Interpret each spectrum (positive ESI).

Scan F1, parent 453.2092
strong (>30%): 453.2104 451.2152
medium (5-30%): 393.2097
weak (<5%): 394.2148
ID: The ion is C18H38KO10+. This ion alone may not settle the call. Much of the strong signal is not assigned to this ion. RT 161 s.

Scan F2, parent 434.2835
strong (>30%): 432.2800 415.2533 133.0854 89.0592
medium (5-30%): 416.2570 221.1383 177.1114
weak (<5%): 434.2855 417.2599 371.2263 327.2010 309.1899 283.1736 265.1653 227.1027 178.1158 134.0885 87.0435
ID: Small ions: 133.0854 C6H13O3+, 89.0592 C4H9O2+. Commonly read as 133.0854 (polyethylene glycol unit), 89.0592 (polyethylene glycol unit), though other structures fit. RT 161 s.

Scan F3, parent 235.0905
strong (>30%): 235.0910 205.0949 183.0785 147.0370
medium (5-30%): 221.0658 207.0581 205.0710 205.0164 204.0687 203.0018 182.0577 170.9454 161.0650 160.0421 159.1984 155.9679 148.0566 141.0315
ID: Precursor loses C2H4 to 207.0581. RT 161 s.

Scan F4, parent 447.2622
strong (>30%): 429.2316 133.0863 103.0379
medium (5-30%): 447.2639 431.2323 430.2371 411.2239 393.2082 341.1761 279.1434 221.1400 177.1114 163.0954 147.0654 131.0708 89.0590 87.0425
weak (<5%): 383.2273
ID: Small ions: 133.0863 C6H13O3+, 89.0590 C4H9O2+. Commonly read as 133.0863 (polyethylene glycol unit), 89.0590 (polyethylene glycol unit), though other structures fit. RT 162 s.

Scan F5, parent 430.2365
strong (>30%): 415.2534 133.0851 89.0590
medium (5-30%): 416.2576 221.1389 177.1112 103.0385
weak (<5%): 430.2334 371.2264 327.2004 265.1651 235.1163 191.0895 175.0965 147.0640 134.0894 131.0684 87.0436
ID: Small ions: 103.0385 C4H7O3+, 89.0590 C4H9O2+. Commonly read as 89.0590 (polyethylene glycol unit), though other structures fit. RT 163 s.

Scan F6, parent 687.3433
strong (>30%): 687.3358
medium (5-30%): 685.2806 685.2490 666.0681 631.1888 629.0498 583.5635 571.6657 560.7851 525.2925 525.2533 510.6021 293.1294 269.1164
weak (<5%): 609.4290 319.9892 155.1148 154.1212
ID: Best ion formula, uncertain: C28H56NaO17+. This scan alone may not settle the call. RT 165 s.

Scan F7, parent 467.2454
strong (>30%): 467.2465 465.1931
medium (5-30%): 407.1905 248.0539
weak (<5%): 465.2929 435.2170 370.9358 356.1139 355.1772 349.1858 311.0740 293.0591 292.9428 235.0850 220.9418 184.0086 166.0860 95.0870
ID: Best ion formula, uncertain: C19H40NaO11+. This ion alone may not settle the call. RT 165 s.

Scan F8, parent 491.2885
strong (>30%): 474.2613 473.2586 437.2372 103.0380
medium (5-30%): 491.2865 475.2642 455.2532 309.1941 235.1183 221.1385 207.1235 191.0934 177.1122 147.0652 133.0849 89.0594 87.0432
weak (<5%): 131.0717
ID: Small ions: 147.0652 C6H11O4+, 89.0594 C4H9O2+. Commonly read as 89.0594 (polyethylene glycol unit), though other structures fit. RT 169 s.

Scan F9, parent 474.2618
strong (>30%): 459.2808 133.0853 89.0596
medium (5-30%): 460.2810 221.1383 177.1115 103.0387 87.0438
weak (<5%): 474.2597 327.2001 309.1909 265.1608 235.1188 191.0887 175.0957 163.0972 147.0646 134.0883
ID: Small ions: 133.0853 C6H13O3+, 103.0387 C4H7O3+, 89.0596 C4H9O2+, 87.0438 C4H7O2+. Commonly read as 133.0853 (polyethylene glycol unit), 89.0596 (polyethylene glycol unit), though other structures fit. RT 169 s.

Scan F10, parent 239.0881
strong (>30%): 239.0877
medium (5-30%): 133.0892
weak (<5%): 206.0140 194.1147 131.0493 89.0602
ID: Best ion formula, uncertain: C10H16NaO5+. This ion alone may not settle the call. RT 169 s.

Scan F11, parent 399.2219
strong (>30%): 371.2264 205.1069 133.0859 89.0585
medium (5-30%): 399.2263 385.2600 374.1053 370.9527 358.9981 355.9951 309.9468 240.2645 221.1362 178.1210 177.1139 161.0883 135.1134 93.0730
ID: Best ion formula, uncertain: C17H35O10+. RT 171 s.
Structure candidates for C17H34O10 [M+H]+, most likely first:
O=C(O)CCOCCOCCOCCOCCOCCOCCOCCO 38%
none of these 62%
Peak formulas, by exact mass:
399.2263 = C17H35O10+ (precursor)
371.2264 = C16H35O9+ (CO lost)
205.1069 = C9H17O5+ (C8H18O5 lost)
133.0859 = C6H13O3+
89.0585 = C4H9O2+

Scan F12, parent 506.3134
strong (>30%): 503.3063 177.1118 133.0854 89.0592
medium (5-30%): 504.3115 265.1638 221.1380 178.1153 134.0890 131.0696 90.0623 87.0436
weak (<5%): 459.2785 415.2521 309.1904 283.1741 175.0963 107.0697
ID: Small ions: 133.0854 C6H13O3+, 89.0592 C4H9O2+, 87.0436 C4H7O2+. Commonly read as 133.0854 (polyethylene glycol unit), 89.0592 (polyethylene glycol unit), though other structures fit. RT 173 s.

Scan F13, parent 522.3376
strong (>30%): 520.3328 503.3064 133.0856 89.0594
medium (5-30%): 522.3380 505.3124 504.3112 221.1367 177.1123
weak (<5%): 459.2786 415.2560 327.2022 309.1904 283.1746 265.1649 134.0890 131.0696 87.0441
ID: Small ions: 133.0856 C6H13O3+, 89.0594 C4H9O2+. Commonly read as 133.0856 (polyethylene glycol unit), 89.0594 (polyethylene glycol unit), though other structures fit. RT 174 s.

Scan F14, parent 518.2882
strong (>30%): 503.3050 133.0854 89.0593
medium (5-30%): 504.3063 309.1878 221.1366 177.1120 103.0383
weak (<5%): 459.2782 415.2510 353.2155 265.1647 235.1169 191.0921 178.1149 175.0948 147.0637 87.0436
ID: Small ions: 133.0854 C6H13O3+, 103.0383 C4H7O3+, 89.0593 C4H9O2+. Commonly read as 133.0854 (polyethylene glycol unit), 89.0593 (polyethylene glycol unit), though other structures fit. RT 174 s.

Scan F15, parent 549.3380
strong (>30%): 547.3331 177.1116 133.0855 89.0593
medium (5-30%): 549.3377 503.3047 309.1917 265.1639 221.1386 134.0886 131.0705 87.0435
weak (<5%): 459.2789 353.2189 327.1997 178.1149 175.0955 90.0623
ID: Small ions: 133.0855 C6H13O3+, 131.0705 C6H11O3+, 89.0593 C4H9O2+, 87.0435 C4H7O2+. Commonly read as 133.0855 (polyethylene glycol unit), 89.0593 (polyethylene glycol unit), though other structures fit. RT 178 s.

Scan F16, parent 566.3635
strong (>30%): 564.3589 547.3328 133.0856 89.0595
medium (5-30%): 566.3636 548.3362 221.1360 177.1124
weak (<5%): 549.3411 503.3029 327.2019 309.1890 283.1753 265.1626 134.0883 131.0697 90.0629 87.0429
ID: Small ions: 133.0856 C6H13O3+, 89.0595 C4H9O2+. Commonly read as 133.0856 (polyethylene glycol unit), 89.0595 (polyethylene glycol unit), though other structures fit. RT 179 s.

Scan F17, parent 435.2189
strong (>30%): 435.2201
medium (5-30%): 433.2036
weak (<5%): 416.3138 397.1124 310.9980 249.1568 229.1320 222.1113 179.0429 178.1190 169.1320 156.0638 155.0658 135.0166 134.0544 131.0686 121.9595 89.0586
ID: Best ion formula, uncertain: C18H36NaO10+. This ion alone may not settle the call. RT 180 s.

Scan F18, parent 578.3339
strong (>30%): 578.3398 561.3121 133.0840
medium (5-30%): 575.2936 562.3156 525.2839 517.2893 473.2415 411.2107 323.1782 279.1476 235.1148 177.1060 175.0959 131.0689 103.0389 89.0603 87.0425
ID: Small ions: 103.0389 C4H7O3+. RT 181 s.

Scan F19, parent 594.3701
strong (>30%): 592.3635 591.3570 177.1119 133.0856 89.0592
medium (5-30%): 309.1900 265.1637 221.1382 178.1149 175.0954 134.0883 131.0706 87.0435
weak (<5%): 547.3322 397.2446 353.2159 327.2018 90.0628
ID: Likely formula C25H52O14 ([M+NH4]+, ion C25H56NO14+). Class: Organooxygen compounds. RT 181 s.
Structure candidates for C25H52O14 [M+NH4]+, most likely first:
OCCOCCOCCOCCOCCOCCOCCOCCOCCOCCOCCOCCOCO (in silico) 8%
OCCOCCOCCOCCOCCOCCOCCOCCOCCOCCOCCOCC(O)CO (in silico) 5%
none of these 87%
Peak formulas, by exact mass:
327.2018 = C14H31O8+
309.1900 = C14H29O7+
265.1637 = C12H25O6+
221.1382 = C10H21O5+
177.1119 = C8H17O4+
175.0954 = C8H15O4+
133.0856 = C6H13O3+
131.0706 = C6H11O3+
89.0592 = C4H9O2+
87.0435 = C4H7O2+

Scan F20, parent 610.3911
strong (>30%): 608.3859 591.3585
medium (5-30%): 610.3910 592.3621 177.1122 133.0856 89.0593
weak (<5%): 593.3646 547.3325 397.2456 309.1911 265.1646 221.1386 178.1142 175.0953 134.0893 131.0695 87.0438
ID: Small ions: 133.0856 C6H13O3+, 89.0593 C4H9O2+. Commonly read as 133.0856 (polyethylene glycol unit), 89.0593 (polyethylene glycol unit), though other structures fit. RT 181 s.

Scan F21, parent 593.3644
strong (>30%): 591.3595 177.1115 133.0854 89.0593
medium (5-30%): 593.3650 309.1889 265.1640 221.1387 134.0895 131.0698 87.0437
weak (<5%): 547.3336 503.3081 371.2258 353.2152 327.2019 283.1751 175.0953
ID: Small ions: 133.0854 C6H13O3+, 131.0698 C6H11O3+, 89.0593 C4H9O2+, 87.0437 C4H7O2+. Commonly read as 133.0854 (polyethylene glycol unit), 89.0593 (polyethylene glycol unit), though other structures fit. RT 182 s.

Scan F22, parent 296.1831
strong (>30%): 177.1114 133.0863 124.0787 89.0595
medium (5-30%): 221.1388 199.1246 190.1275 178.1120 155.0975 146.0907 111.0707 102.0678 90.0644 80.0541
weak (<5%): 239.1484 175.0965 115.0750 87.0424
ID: Small ions: 133.0863 C6H13O3+, 89.0595 C4H9O2+. Commonly read as 133.0863 (polyethylene glycol unit), 89.0595 (polyethylene glycol unit), though other structures fit. RT 182 s.

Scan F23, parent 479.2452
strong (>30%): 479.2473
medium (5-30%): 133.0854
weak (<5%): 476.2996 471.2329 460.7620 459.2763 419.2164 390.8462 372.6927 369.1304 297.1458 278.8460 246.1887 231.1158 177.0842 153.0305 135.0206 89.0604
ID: Best ion formula, uncertain: C20H40NaO11+. This ion alone may not settle the call. RT 184 s.

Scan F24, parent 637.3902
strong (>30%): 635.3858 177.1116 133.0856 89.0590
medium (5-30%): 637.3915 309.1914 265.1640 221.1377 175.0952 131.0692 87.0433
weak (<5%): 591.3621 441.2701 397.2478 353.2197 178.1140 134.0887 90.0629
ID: Best ion formula, uncertain: C33H58NaO10+. The call may need more than this one scan. RT 185 s.
Peak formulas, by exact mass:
265.1640 = C12H25O6+
221.1377 = C10H21O5+
177.1116 = C8H17O4+
175.0952 = C8H15O4+
133.0856 = C6H13O3+
131.0692 = C6H11O3+
89.0590 = C4H9O2+
87.0433 = C4H7O2+

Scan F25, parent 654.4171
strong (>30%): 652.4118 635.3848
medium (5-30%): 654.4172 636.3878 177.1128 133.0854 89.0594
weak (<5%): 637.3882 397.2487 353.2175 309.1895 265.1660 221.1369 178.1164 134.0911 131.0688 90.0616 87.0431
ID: Tentatively HO-PEG14-OH, OCCOCCOCCOCCOCCOCCOCCOCCOCCOCCOCCOCCOCCOCCO (C28H58O15, [M+NH4]+). What was isolated is the M+2 isotope of that ion. RT 186 s.

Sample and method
Source: Homo sapiens
Mass spectrometer: maXis impact HD
Study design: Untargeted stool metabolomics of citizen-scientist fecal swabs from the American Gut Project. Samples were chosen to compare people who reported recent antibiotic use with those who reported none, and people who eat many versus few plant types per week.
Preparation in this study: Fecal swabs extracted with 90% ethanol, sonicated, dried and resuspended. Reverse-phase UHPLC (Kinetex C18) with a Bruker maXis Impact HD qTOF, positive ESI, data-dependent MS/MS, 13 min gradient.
Extract: 90% ethanol-water
Method: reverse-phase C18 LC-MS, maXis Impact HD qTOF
Material: stool (fecal swab)
Data set: American Gut Phase 1 - Metabolomics
